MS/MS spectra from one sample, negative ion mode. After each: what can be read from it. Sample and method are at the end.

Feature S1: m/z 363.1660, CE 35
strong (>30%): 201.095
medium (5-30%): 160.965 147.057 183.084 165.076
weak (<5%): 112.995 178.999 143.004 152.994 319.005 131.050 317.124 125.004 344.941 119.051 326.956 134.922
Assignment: Tentative composition C16H27O9-. Another ion of the same compound would help confirm this. Some main peaks are unassigned, so the spectrum may be mixed. tR 31.3 min.

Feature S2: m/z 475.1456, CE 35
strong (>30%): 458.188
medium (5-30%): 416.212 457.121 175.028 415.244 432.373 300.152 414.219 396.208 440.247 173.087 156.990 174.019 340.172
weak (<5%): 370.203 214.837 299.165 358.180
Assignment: Composition C20H27O13-; not identified further. A better scan would help confirm this. Some main peaks are unassigned, so the spectrum may be mixed. tR 31.4 min.

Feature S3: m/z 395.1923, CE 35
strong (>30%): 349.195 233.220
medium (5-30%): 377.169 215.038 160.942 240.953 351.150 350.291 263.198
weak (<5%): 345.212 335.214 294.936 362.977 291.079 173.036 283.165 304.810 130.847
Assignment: Composition C17H31O10-; not identified further. A better scan would help confirm this. Some main peaks are unassigned, so the spectrum may be mixed. tR 31.3 min.

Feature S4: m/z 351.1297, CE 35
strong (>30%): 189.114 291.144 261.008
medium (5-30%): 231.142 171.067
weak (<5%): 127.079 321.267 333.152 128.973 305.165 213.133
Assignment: Composition C14H23O10-; not identified further. A better scan would help confirm this. tR 31.1 min.

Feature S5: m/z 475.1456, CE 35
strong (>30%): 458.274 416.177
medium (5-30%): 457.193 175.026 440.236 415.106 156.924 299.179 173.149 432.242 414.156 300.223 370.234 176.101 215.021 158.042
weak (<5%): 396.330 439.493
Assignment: Tentative composition C20H27O13-. Some main peaks are unassigned, so the spectrum may be mixed. tR 31.4 min.

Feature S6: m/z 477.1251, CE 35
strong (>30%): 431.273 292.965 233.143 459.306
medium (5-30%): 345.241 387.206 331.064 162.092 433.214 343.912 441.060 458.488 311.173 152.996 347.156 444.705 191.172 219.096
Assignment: Composition C19H25O14-; not identified further. Another ion of the same compound would help confirm this. Some main peaks are unassigned, so the spectrum may be mixed. tR 31.0 min.

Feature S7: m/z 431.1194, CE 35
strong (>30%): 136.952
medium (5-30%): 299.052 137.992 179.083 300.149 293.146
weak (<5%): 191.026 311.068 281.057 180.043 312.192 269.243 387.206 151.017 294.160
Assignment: Composition C18H23O12-; not identified further. A better scan would help confirm this. Some main peaks are unassigned, so the spectrum may be mixed. tR 31.1 min.

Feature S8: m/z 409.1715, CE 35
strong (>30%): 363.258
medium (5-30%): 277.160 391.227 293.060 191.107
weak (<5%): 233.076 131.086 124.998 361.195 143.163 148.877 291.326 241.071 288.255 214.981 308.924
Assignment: Composition C17H29O11-; not identified further. Another ion of the same compound would help confirm this. Some main peaks are unassigned, so the spectrum may be mixed. tR 31.5 min.

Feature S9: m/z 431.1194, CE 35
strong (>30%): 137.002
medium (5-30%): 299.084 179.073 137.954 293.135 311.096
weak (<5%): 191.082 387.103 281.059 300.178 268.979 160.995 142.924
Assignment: Composition C18H23O12-; not identified further. A better scan would help confirm this. Some main peaks are unassigned, so the spectrum may be mixed. tR 31.1 min.

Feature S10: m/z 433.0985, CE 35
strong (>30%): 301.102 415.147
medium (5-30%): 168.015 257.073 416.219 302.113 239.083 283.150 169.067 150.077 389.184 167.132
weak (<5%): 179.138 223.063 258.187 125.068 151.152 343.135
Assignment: Composition C17H21O13-; not identified further. A better scan would help confirm this. Some main peaks are unassigned, so the spectrum may be mixed. tR 31.5 min.

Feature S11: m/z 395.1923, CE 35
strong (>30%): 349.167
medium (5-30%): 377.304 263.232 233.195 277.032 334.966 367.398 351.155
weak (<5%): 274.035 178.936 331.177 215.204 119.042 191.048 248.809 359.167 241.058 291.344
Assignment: Composition C17H31O10-; not identified further. A better scan would help confirm this. Some main peaks are unassigned, so the spectrum may be mixed. tR 31.4 min.

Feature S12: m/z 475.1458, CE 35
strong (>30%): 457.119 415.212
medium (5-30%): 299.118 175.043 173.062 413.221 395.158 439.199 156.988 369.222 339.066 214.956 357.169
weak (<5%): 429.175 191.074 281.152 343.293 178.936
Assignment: Composition C20H27O13-; not identified further. A better scan would help confirm this. Some main peaks are unassigned, so the spectrum may be mixed. tR 31.3 min.

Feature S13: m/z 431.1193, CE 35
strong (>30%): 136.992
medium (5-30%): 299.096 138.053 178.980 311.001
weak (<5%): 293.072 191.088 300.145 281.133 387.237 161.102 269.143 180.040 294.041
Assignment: Composition C18H23O12-; not identified further. A better scan would help confirm this. Some main peaks are unassigned, so the spectrum may be mixed. tR 31.2 min.

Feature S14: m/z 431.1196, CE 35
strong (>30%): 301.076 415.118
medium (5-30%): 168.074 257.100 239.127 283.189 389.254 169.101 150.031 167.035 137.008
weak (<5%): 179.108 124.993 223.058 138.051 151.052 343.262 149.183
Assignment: Composition C18H23O12-; not identified further. A better scan would help confirm this. Some main peaks are unassigned, so the spectrum may be mixed. tR 31.2 min.

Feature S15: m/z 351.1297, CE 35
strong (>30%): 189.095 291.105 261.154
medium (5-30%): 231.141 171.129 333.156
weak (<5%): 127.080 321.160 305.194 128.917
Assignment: Composition C14H23O10-; not identified further. A better scan would help confirm this. Some main peaks are unassigned, so the spectrum may be mixed. tR 31.1 min.

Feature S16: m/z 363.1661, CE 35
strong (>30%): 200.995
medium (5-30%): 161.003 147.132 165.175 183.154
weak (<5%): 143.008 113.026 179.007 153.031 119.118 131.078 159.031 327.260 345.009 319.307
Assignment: Composition C16H27O9-; not identified further. A better scan would help confirm this. Some main peaks are unassigned, so the spectrum may be mixed. tR 31.4 min.

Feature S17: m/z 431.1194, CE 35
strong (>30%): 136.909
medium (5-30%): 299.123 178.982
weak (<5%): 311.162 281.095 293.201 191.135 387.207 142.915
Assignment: Composition C18H23O12-; not identified further. A better scan would help confirm this. Some main peaks are unassigned, so the spectrum may be mixed. tR 30.9 min.

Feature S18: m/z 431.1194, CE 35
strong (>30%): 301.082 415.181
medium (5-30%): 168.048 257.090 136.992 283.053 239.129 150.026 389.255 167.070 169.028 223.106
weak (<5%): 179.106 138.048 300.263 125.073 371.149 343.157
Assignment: Composition C18H23O12-; not identified further. A better scan would help confirm this. Some main peaks are unassigned, so the spectrum may be mixed. tR 31.2 min.

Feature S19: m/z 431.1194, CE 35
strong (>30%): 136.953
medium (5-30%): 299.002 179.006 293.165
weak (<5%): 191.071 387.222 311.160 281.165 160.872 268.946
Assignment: Composition C18H23O12-; not identified further. A better scan would help confirm this. Some main peaks are unassigned, so the spectrum may be mixed. tR 31.0 min.

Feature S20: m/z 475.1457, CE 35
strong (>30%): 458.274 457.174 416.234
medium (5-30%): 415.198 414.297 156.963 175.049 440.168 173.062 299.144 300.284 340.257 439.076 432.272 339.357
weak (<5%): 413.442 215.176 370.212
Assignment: Composition C20H27O13-; not identified further. A better scan would help confirm this. Some main peaks are unassigned, so the spectrum may be mixed. tR 31.3 min.

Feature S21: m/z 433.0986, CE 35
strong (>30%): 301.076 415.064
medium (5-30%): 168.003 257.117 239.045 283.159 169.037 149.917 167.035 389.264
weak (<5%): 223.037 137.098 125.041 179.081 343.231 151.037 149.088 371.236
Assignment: Composition C17H21O13-; not identified further. A better scan would help confirm this. tR 31.3 min.

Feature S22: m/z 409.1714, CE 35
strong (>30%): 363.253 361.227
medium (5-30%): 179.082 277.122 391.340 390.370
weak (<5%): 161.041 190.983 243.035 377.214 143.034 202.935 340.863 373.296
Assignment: Composition C17H29O11-; not identified further. A better scan would help confirm this. Some main peaks are unassigned, so the spectrum may be mixed. tR 31.1 min.

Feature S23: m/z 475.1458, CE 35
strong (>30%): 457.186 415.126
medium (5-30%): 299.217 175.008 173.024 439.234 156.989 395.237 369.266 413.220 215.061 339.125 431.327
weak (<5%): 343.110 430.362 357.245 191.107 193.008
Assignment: Composition C20H27O13-; not identified further. A better scan would help confirm this. Some main peaks are unassigned, so the spectrum may be mixed. tR 31.3 min.

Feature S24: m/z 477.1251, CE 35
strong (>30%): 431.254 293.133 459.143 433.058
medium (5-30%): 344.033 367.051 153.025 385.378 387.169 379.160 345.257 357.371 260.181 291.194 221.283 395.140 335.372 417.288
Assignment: Composition C19H25O14-; not identified further. Another ion of the same compound would help confirm this. Some main peaks are unassigned, so the spectrum may be mixed. tR 31.0 min.

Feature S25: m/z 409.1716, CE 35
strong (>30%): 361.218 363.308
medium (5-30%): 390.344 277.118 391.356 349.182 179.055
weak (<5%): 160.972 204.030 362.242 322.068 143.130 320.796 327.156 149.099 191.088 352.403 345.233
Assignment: Tentative composition C17H29O11-. A better scan would help confirm this. Some main peaks are unassigned, so the spectrum may be mixed. tR 31.1 min.

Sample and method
Listed for the study as a whole: Petroselinum crispum, blank sample
Instrument: LTQ-FT (Thermo Fisher Scientific)
Run details: tissue: shoot; treatment: greenhouse grown, 34S labeled; organism: Petroselinum crispum
Dataset: LC-MS analysis of parsley
